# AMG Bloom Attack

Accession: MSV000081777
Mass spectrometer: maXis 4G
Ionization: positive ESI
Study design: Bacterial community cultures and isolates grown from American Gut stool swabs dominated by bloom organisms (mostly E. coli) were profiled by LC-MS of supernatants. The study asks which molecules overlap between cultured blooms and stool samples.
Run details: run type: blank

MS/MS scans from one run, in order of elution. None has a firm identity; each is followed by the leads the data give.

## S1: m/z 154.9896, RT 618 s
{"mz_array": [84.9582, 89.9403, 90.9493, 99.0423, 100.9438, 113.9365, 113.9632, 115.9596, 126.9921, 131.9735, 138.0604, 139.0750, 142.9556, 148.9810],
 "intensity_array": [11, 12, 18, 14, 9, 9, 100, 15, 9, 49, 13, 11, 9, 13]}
Likely inorganic or metal-containing ion. This scan alone may not settle the call. Confidence 0.78.

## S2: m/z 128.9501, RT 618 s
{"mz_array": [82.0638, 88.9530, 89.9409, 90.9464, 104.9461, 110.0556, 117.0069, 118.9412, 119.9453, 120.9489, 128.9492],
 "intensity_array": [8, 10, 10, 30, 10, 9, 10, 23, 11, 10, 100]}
Best ion formula, uncertain: C2H3Cl2O2+. This scan alone may not settle the call.

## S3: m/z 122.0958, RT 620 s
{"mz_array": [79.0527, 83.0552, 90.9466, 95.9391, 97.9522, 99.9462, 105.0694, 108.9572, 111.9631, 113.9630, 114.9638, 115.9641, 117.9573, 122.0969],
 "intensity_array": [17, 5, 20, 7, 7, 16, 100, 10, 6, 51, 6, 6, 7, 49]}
Composition C8H12N+; not identified further. This scan alone may not settle the call. Confidence 0.96.
Peaks: 122.0969 = C8H12N+ precursor; 105.0694 = C8H9+ loss of NH3; 79.0527 = C6H7+ loss of C2H5N
